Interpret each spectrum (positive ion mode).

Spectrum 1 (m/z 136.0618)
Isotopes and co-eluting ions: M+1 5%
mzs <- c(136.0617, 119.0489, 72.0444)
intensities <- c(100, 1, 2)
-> Ion formula C5H6N5+; adduct and structure open. Possibly formed in the source. Retention 42 s. Energy setting: 30.

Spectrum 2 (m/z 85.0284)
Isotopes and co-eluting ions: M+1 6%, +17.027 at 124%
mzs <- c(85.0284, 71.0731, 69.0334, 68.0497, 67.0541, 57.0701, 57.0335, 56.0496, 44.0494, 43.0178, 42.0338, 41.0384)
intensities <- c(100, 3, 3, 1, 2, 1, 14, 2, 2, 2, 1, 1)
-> Ion C4H5O2+, likely [M+H]+ of C4H4O2; structure open. Estimated probability 0.87. Retention 54 s. Energy setting: 30.

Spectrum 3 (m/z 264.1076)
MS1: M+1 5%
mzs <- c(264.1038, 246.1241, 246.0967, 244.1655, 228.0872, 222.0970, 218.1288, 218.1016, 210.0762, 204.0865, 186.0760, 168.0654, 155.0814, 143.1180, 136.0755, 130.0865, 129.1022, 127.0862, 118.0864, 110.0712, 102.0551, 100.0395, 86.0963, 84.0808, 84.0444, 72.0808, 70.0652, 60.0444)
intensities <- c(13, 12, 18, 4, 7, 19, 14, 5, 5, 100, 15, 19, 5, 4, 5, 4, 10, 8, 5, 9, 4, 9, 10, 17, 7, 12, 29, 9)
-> Ion formula C10H18NO7+; adduct and structure open. This scan alone may not settle the call. Estimated probability 0.96. Retention 56 s. Energy setting: 30.

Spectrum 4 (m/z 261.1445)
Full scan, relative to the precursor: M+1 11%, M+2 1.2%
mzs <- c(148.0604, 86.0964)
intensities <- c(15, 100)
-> [M+H]+ of C11H20N2O5; a weak lead is 2-[[(2S)-2-aminohexanoyl]amino]pentanedioic acid, CCCCC(N)C(=O)NC(CCC(=O)O)C(=O)O or something close to it. Class: Carboxylic acids and derivatives. Estimated probability 0.53. Retention 69 s. Energy setting: 30.

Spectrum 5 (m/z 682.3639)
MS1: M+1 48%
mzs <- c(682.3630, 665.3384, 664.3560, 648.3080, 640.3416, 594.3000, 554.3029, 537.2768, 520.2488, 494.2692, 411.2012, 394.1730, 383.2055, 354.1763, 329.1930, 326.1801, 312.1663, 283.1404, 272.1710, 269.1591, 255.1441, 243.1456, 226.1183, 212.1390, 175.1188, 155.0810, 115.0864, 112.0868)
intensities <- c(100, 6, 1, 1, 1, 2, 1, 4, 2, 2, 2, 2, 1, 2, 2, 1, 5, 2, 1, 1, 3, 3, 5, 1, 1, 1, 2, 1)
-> Ion formula probably C28H48N11O9+. Another ion of the same compound would help confirm this. Estimated probability 0.69. Retention 71 s. Energy setting: 30.

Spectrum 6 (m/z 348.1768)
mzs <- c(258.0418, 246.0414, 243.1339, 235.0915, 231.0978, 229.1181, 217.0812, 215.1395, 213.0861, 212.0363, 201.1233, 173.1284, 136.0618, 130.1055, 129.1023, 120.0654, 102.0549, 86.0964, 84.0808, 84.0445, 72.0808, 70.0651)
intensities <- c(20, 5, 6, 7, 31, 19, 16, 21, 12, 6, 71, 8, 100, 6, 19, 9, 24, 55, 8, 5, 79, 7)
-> Ion C14H26N3O7+, likely [M+H]+ of C14H25N3O7; structure open. Estimated probability 0.97. Retention 73 s. Energy setting: 30.

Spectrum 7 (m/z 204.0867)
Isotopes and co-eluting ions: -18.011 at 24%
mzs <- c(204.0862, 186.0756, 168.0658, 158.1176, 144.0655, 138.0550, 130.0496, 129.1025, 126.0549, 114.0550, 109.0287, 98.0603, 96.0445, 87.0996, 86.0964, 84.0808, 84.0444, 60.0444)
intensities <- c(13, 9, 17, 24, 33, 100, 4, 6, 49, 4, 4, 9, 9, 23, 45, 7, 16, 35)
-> [M+H-H2O]+ of C8H15NO6; a weak lead is N-acetylglucosamine, CC(=O)NC1C(O)OC(CO)C(O)C1O or something close to it. Estimated probability 0.58. Retention 73 s. Energy setting: 30.
Candidates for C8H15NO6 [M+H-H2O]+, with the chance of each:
N-acetylglucosamine, CC(=O)NC1C(O)OC(CO)C(O)C1O, p=0.17
N-Acetyl-D-Mannosamine, CC(=O)NC(C=O)C(O)C(O)C(O)CO, p=0.05
CC(=O)NC1C(O)C(O)OC(CO)C1O, p=0.04
something else, p=0.74

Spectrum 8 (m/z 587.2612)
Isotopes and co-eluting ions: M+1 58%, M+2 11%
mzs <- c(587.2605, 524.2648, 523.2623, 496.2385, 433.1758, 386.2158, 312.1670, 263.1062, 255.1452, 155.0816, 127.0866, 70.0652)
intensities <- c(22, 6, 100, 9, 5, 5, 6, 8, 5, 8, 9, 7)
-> Low-mass fragments fit 155.0816 C7H11N2O2+, 127.0866 C6H11N2O+, 70.0652 C4H8N+. Retention 85 s. Energy setting: 30.

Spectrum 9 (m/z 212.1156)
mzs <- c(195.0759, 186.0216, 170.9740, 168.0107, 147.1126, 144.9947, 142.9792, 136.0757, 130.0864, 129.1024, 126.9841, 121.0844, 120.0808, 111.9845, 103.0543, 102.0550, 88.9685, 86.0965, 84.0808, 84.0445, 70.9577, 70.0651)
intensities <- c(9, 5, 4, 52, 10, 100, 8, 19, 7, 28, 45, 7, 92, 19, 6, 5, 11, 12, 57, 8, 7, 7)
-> Low-mass fragments fit 136.0757 C8H10NO+, 129.1024 C6H13N2O+, 120.0808 C8H10N+, 86.0965 C5H12N+, 84.0808 C5H10N+. Possible markers: 136.0757 (tyrosine immonium), 120.0808 (phenylalanine immonium), 84.0808 (lysine or pipecolate immonium). The spectrum may be mixed. Retention 104 s. Energy setting: 30.

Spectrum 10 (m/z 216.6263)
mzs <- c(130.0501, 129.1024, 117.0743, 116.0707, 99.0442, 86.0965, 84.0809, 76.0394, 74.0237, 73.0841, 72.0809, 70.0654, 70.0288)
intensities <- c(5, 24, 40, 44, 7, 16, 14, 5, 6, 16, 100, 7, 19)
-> No annotation. The spectrum may be mixed. Retention 108 s. Energy setting: 30.

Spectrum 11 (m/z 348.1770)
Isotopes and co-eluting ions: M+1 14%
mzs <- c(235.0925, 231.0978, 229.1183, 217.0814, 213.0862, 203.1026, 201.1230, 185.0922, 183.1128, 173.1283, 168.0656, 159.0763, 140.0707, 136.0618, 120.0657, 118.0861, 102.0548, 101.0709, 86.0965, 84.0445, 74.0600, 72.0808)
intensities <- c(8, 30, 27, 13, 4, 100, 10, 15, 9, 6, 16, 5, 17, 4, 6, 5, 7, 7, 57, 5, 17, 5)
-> Ion C14H26N3O7+, likely [M+H]+ of C14H25N3O7; structure open. Estimated probability 1.00. Retention 123 s. Energy setting: 30.
Candidates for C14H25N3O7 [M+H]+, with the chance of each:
Thr-Glu-Val, CC(C)C(NC(=O)C(CCC(=O)O)NC(=O)C(N)C(C)O)C(=O)O, p=0.16
Ile-Asp-Thr, CCC(C)C(N)C(=O)NC(CC(=O)O)C(=O)NC(C(=O)O)C(C)O, p=0.03
something else, p=0.81

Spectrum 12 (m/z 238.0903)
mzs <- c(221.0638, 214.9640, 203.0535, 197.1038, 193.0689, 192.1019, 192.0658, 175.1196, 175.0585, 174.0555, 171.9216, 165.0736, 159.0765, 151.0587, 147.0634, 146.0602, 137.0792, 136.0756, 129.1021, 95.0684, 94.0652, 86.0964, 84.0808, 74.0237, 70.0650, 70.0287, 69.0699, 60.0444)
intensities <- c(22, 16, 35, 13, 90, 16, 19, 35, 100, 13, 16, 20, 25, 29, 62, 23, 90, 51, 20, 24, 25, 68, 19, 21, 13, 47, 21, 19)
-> Ion formula C11H13N2O4+; adduct and structure open. The selected precursor is its M+1 isotope peak. The spectrum may be mixed. Retention 130 s. Energy setting: 30.

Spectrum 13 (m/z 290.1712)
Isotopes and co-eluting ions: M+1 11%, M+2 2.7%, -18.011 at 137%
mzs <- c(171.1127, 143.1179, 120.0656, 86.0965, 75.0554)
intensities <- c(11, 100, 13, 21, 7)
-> Ion C12H24N3O5+, likely [M+H]+ of C12H23N3O5; structure open. This scan alone may not settle the call. Estimated probability 0.93. Retention 133 s. Energy setting: 30.
Candidates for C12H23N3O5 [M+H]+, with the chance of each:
Gly-Ile-Thr, CCC(C)C(NC(=O)CN)C(=O)NC(C(=O)O)C(C)O, p=0.07
Gly-Leu-Thr, CC(C)CC(NC(=O)CN)C(=O)NC(C(=O)O)C(C)O, p=0.04
something else, p=0.89

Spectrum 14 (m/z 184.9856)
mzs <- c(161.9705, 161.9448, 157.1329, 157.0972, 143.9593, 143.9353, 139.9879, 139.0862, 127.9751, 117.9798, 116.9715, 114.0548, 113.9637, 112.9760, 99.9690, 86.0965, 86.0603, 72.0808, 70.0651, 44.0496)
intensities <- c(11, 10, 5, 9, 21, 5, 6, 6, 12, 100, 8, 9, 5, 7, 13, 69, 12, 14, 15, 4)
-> Unassigned. The spectrum may be mixed. Retention 141 s. Energy setting: 30.

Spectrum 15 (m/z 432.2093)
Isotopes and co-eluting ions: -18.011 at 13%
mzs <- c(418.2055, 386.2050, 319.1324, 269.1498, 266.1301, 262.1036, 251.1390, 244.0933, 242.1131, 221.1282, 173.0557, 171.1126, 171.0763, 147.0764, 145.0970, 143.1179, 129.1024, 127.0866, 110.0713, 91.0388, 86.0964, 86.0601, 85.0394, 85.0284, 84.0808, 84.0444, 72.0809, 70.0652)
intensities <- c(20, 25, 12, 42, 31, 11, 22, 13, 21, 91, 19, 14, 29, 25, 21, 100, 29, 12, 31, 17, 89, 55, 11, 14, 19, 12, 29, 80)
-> Ion C17H30N5O8+, likely [M+H]+ of C17H29N5O8; structure open. This scan alone may not settle the call. Estimated probability 0.81. Retention 172 s. Energy setting: 30.

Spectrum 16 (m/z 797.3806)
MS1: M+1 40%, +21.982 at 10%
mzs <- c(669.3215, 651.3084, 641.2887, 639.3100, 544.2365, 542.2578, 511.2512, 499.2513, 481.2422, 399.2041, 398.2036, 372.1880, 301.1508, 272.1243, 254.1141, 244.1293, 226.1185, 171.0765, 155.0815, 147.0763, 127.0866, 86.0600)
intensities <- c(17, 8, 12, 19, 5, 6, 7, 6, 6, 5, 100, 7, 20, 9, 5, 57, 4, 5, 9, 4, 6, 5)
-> Ion C33H53N10O13+, likely [M+H]+ of C33H52N10O13; structure open. Estimated probability 0.73. Retention 173 s. Energy setting: 30.

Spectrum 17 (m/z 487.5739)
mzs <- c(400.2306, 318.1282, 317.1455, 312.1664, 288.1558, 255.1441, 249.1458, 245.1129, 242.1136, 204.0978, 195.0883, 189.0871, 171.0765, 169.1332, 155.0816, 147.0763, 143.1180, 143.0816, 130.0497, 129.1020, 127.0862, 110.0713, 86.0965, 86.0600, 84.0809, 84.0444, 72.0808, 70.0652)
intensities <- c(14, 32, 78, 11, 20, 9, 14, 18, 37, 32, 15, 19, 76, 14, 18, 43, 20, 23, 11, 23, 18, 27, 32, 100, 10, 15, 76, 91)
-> Low-mass fragments fit 171.0765 C7H11N2O3+, 147.0763 C5H11N2O3+, 86.0600 C4H8NO+, 72.0808 C4H10N+, 70.0652 C4H8N+. Possible markers: 70.0652 (proline immonium). The spectrum may be mixed. Retention 176 s. Energy setting: 30.

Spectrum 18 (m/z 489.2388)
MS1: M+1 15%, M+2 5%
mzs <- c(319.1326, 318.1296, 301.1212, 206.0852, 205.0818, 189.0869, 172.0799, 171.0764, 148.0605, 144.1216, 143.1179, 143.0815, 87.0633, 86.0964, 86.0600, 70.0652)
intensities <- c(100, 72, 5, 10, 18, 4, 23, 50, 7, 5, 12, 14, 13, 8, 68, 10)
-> Ion C20H34N5O9+, likely [M+H]+ of C20H33N5O9; structure open. The selected precursor is its M+1 isotope peak. Estimated probability 0.89. Retention 181 s. Energy setting: 30.

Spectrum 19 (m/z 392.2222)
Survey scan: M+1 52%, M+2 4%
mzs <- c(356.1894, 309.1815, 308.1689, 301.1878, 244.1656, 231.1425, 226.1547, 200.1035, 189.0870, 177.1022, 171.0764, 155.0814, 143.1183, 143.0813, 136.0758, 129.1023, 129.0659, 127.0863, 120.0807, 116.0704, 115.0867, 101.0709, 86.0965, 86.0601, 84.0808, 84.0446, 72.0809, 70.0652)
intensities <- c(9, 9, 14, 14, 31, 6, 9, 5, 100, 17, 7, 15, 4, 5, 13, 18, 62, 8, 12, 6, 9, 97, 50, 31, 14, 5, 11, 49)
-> Likely multiply charged ion. Another ion of the same compound would help confirm this. Estimated probability 0.90. Retention 186 s. Energy setting: 30.

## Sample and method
Species: Lacticaseibacillus casei
MS platform: Thermo Orbitrap Exploris 120
This injection: medium: MRS; treatment: hydrogen peroxide oxidative stress; genotype: evolved strain; time: 2 hours; dose: 1.5 mM; method: positive ion mode, reversed phase; material: bacterial cells
Title: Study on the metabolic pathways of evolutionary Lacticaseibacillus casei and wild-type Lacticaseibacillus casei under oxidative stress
